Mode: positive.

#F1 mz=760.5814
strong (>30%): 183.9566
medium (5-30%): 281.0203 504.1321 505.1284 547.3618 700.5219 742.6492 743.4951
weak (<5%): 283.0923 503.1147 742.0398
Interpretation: Ion formula probably C42H83NO8P+. A better scan would help confirm this. Elutes at 89.6 min.

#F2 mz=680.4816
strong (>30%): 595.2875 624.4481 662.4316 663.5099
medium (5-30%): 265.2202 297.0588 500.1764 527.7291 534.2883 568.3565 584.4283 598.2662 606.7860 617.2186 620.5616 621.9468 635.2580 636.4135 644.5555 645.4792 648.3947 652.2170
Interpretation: Ion formula probably C42H67NO4P+. Another ion of the same compound would help confirm this. Elutes at 89.6 min.

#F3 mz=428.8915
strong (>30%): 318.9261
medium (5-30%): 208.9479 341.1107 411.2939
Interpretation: Composition C9H16Cl6O4P+; not identified further. A better scan would help confirm this. Much of the strong signal is not assigned to this ion. Elutes at 89.7 min.

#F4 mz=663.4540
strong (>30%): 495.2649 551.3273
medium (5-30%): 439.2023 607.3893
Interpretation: [M+H]+ of C42H63O4P, probably Tris(2,4-di-tert-butylphenyl)phosphate, CC(C)(C)c1ccc(OP(=O)(Oc2ccc(C(C)(C)C)cc2C(C)(C)C)Oc2ccc(C(C)(C)C)cc2C(C)(C)C)c(C(C)(C)C)c1. Class: Organic phosphoric acids and derivatives. Elutes at 89.6 min.
Possible structures for C42H63O4P [M+H]+ (probability): Tris(2,4-di-tert-butylphenyl)phosphate, CC(C)(C)c1ccc(OP(=O)(Oc2ccc(C(C)(C)C)cc2C(C)(C)C)Oc2ccc(C(C)(C)C)cc2C(C)(C)C)c(C(C)(C)C)c1: 0.80 | tris(3,5-ditert-butylphenyl) phosphate, CC(C)(C)c1cc(OP(=O)(Oc2cc(C(C)(C)C)cc(C(C)(C)C)c2)Oc2cc(C(C)(C)C)cc(C(C)(C)C)c2)cc(C(C)(C)C)c1: 0.04 | something else: 0.16
Peaks: 439.2023 = C26H32O4P+ | 495.2649 = C30H40O4P+ (C12H24 lost) | 551.3273 = C34H48O4P+ (C8H16 lost) | 607.3893 = C38H56O4P+ (C4H8 lost)

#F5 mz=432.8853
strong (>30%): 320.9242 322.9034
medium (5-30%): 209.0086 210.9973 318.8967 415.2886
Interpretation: Reads as inorganic or metal-containing ion. Elutes at 89.5 min.

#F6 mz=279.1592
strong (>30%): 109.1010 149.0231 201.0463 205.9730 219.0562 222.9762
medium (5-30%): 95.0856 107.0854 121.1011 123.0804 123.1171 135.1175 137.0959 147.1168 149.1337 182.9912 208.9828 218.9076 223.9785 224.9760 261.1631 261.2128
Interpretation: C16H23O4+; most likely C16H22O4 as [M+H]+. No structure assigned. Elutes at 89.4 min.

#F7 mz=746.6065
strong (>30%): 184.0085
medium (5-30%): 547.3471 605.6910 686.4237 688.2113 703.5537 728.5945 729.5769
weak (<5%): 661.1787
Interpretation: Ion formula probably C42H85NO7P+. Elutes at 89.7 min.

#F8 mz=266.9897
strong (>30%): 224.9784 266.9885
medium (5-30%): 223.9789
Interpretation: Reads as inorganic or metal-containing ion. Elutes at 89.5 min.

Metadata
Organism or sample type: Homo sapiens
Mass spectrometer: LTQ Orbitrap Velos
Time: 7 h
Material: cultured lung cells, lipid extract
Treatment: mock infection
Extract: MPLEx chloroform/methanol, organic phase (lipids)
Strain: Calu-3
Method: lipidomics LC-MS/MS, positive mode, C18 column, LTQ Orbitrap Velos
Data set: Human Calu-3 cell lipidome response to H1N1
Tags: omics, lipidomics, H7N9
